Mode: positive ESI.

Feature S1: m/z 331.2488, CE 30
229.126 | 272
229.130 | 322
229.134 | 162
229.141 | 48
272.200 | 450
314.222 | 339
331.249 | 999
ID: Best ion formula, uncertain: C19H31N4O+. (p = 0.51).
Peaks:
- m/z 272.200 C18H26NO+ (loss of CH5N3)
- m/z 314.222 C19H28N3O+ (loss of NH3)
- m/z 331.249 C19H31N4O+ precursor

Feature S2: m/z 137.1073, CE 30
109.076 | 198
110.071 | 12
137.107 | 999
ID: Best ion formula, uncertain: C8H13N2+. May be an in-source fragment. (p = 0.86).
Peaks:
- m/z 109.076 C6H9N2+ (loss of C2H4)
- m/z 137.107 C8H13N2+ precursor

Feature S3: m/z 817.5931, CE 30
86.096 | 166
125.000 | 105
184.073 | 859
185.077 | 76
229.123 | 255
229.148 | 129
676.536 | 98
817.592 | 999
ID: Best ion formula, uncertain: C48H83NO7P+. Likely class: Glycerophospholipids. The selected precursor is its M+1 isotope peak. (p = 0.85).

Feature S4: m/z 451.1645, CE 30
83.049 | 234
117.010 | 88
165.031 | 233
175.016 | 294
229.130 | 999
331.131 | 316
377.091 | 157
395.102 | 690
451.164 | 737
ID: Precursor loses C4H8 to 395.102. Fragments with one fitting formula: 83.049 C5H7O+.

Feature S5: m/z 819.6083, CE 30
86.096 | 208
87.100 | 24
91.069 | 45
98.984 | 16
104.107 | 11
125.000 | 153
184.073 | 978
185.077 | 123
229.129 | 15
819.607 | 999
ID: Probably PC O-40:7, C48H84NO7P, as [M+H]+. The selected precursor is its M+1 isotope peak. (p = 0.84).

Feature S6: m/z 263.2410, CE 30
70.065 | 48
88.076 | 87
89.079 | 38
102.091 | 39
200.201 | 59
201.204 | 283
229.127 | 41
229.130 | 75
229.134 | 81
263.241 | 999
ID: Composition C14H32NO3+; not identified further. The selected precursor is its M+1 isotope peak.

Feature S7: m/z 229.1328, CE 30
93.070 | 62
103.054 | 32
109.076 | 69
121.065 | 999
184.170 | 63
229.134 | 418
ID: Fragments with one fitting formula: 121.065 C8H9O+, 109.076 C6H9N2+, 93.070 C7H9+. Candidate ion formulas, none certain: C14H17N2O+, score 0.43.

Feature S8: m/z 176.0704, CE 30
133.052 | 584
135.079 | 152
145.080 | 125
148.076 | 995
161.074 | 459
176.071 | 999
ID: Likely formula C10H9NO2 ([M+H]+, ion C10H10NO2+). Likely class: Indoles and derivatives. (p = 0.87).
Peaks:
- m/z 133.052 C8H7NO+•
- m/z 148.076 C9H10NO+ (loss of CO)
- m/z 176.071 C10H10NO2+ precursor
Possible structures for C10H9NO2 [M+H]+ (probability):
- 5-methoxyindole-3-carbaldehyde, COc1ccc2[nH]cc(C=O)c2c1: 36%
- other: 64%

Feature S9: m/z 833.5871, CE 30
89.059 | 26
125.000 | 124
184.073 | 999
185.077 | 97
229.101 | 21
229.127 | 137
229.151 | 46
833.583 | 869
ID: Lipid PC 40:7 (C48H82NO8P, [M+H]+); chains and positions are not fixed. The selected precursor is its M+1 isotope peak. (p = 0.92).

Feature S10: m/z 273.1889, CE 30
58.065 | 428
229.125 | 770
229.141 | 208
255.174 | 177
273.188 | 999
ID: Composition C14H26NO4+; not identified further. The selected precursor is its M+1 isotope peak.

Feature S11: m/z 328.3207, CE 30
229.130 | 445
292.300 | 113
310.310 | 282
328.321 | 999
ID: Composition C20H42NO2+; not identified further.

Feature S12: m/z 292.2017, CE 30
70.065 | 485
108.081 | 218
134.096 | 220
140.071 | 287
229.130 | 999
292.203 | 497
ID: Fragments with one fitting formula: 140.071 C7H10NO2+, 134.096 C9H12N+, 108.081 C7H10N+, 70.065 C4H8N+. Often a marker: 70.065 (proline immonium); isomers are possible.

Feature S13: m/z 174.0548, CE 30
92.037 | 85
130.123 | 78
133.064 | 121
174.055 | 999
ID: Best ion formula, uncertain: C10H8NO2+.

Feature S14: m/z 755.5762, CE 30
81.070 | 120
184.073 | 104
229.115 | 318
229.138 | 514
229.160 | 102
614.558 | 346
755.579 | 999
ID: Precursor loses C2H8NO4P to 614.558. Fragments with one fitting formula: 81.070 C6H9+.

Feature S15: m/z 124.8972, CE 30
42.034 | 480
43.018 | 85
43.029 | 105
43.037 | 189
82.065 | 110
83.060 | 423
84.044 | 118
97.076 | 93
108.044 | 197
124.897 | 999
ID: No annotation.

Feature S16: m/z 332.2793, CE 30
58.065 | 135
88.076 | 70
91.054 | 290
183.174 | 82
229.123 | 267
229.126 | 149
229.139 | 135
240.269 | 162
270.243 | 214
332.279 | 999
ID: Best ion formula, uncertain: C18H38NO4+. (p = 0.72).
Peaks:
- m/z 58.065 C3H8N+
- m/z 88.076 C4H10NO+
- m/z 91.054 C7H7+
- m/z 183.174 C12H23O+ (loss of C6H15NO3)
- m/z 240.269 C16H34N+ (loss of C2H4O4)
- m/z 270.243 C16H32NO2+ (loss of C2H6O2)
- m/z 332.279 C18H38NO4+ precursor

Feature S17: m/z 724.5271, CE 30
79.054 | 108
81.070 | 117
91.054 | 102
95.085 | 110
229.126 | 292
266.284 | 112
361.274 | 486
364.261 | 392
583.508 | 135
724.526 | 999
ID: A weak lead: PE O-36:5, C41H74NO7P, [M+H]+. (p = 0.52).
Peaks:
- m/z 79.054 C6H7+
- m/z 81.070 C6H9+
- m/z 91.054 C7H7+
- m/z 95.085 C7H11+
- m/z 266.284 C18H36N+
- m/z 361.274 C23H37O3+
- m/z 364.261 C18H39NO4P+
- m/z 583.508 C39H67O3+ (loss of C2H8NO4P)
- m/z 724.526 C41H75NO7P+ precursor

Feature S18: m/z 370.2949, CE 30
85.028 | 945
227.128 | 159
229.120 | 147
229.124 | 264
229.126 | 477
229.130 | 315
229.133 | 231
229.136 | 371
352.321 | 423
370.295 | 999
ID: Likely formula C21H40NO4 ([M]+, ion C21H40NO4+).

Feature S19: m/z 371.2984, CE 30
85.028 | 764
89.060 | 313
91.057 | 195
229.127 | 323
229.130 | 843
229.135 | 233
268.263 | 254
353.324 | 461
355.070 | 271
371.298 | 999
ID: Probably CAR 14:1, C21H40NO4, as [M]+. The selected precursor is its M+1 isotope peak. (p = 0.73).

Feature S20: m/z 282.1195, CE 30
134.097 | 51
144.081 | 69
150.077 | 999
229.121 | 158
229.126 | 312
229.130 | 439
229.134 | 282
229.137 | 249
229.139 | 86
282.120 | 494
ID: Best ion formula, uncertain: C11H16N5O4+.

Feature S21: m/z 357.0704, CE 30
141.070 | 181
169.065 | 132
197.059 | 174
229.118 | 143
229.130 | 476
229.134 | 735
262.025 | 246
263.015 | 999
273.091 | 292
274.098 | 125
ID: Fragments with one fitting formula: 141.070 C11H9+.

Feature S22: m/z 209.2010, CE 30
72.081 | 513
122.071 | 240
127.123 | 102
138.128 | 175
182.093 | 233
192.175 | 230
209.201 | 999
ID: Likely formula C13H24N2 ([M+H]+, ion C13H25N2+). (p = 0.84).
Peaks:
- m/z 72.081 C4H10N+ (loss of C9H15N)
- m/z 127.123 C7H15N2+ (loss of C6H10)
- m/z 138.128 C9H16N+ (loss of C4H9N)
- m/z 192.175 C13H22N+ (loss of NH3)
- m/z 209.201 C13H25N2+ precursor

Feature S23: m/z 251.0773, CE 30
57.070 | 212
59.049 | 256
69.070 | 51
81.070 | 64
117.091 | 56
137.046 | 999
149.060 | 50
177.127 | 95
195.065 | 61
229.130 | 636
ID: Best ion formula, uncertain: C10H11N4O4+. (p = 0.51).
Peaks:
- m/z 59.049 C3H7O+ (loss of C7H4N4O3)
- m/z 81.070 C6H9+ (loss of C4H2N4O4)
- m/z 137.046 C5H5N4O+ (loss of C5H6O3)

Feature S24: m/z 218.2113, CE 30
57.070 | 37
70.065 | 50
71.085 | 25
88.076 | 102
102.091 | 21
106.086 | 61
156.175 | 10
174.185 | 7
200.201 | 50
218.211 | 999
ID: [M+H]+ of C12H27NO2; best candidate, uncertain: 2-[2-hydroxyethyl(octyl)amino]ethanol, CCCCCCCCN(CCO)CCO. Likely class: Organonitrogen compounds. (p = 0.60).
Peaks:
- m/z 57.070 C4H9+ (loss of C8H19NO2)
- m/z 70.065 C4H8N+ (loss of C8H20O2)
- m/z 71.085 C5H11+ (loss of C7H17NO2)
- m/z 88.076 C4H10NO+ (loss of C8H18O)
- m/z 102.091 C5H12NO+ (loss of C7H16O)
- m/z 106.086 C4H12NO2+ (loss of C8H16)
- m/z 156.175 C10H22N+ (loss of C2H6O2)
- m/z 174.185 C10H24NO+ (loss of C2H4O)
- m/z 200.201 C12H26NO+ (loss of H2O)
- m/z 218.211 C12H28NO2+ precursor
Possible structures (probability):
- 2-[2-hydroxyethyl(octyl)amino]ethanol, CCCCCCCCN(CCO)CCO as [M+H]+: 60%
- Dodecanoic acid, CCCCCCCCCCCC(=O)O as [M+NH4]+: 7%
- other: 33%

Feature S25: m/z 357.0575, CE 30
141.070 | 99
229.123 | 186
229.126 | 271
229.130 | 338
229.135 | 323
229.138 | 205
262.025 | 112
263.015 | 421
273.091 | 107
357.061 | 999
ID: Fragments with one fitting formula: 141.070 C11H9+.

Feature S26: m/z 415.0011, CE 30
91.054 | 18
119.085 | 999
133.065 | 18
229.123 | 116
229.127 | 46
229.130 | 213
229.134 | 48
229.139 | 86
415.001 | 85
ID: Fragments with one fitting formula: 119.085 C9H11+. Candidate ion formulas, none certain: C13H11N4O8S2+, score 0.25.

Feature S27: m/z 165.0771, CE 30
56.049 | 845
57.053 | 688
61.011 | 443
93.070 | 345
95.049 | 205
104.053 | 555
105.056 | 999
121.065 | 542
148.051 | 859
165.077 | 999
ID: Composition C6H14NO2S+; not identified further. The selected precursor is its M+1 isotope peak.

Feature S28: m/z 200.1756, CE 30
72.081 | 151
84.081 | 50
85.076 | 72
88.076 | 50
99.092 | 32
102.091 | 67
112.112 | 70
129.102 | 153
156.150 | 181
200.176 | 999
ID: Best ion formula, uncertain: C10H22N3O+. (p = 0.72).
Peaks:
- m/z 72.081 C4H10N+ (loss of C6H12N2O)
- m/z 84.081 C5H10N+ (loss of C5H12N2O)
- m/z 85.076 C4H9N2+ (loss of C6H13NO)
- m/z 88.076 C4H10NO+ (loss of C6H12N2)
- m/z 99.092 C5H11N2+ (loss of C5H11NO)
- m/z 102.091 C5H12NO+ (loss of C5H10N2)
- m/z 112.112 C7H14N+ (loss of C3H8N2O)
- m/z 129.102 C6H13N2O+ (loss of C4H9N)
- m/z 156.150 C8H18N3+ (loss of C2H4O)
- m/z 200.176 C10H22N3O+ precursor

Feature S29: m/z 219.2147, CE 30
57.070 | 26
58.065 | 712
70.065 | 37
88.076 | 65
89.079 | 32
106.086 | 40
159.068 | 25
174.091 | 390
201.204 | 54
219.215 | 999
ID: [M+H]+ of C12H27NO2; best candidate, uncertain: 2-[2-hydroxyethyl(octyl)amino]ethanol, CCCCCCCCN(CCO)CCO. Likely class: Organonitrogen compounds. The selected precursor is its M+1 isotope peak. (p = 0.54).

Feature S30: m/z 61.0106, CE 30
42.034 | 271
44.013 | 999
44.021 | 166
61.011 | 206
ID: Composition C2H5S+; not identified further. May be an in-source fragment.

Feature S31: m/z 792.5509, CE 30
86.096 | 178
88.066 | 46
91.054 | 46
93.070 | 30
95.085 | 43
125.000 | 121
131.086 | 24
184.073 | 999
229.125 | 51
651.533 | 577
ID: Best ion formula, uncertain: C45H79NO8P+. Likely class: Glycerophospholipids. (p = 0.85).
Peaks:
- m/z 86.096 C5H12N+
- m/z 91.054 C7H7+
- m/z 95.085 C7H11+
- m/z 125.000 C2H6O4P+
- m/z 184.073 C5H15NO4P+
- m/z 651.533 C43H71O4+ (loss of C2H8NO4P)

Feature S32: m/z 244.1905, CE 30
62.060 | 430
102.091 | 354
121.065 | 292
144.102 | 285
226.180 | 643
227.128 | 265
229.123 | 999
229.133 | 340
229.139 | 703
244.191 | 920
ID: Best ion formula, uncertain: C13H26NO3+.

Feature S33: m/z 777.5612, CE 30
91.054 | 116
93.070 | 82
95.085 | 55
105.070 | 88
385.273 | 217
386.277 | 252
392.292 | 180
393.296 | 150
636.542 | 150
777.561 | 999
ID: Precursor loses C2H8NO4P to 636.542. Fragments with one fitting formula: 105.070 C8H9+, 95.085 C7H11+, 93.070 C7H9+, 91.054 C7H7+. Often a marker: 91.054 (benzyl or tropylium); isomers are possible.

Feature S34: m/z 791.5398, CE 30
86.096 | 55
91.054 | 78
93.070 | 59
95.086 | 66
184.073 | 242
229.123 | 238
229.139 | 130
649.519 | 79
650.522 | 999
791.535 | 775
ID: Best ion formula, uncertain: C45H77NO8P+. The selected precursor is its M+1 isotope peak.
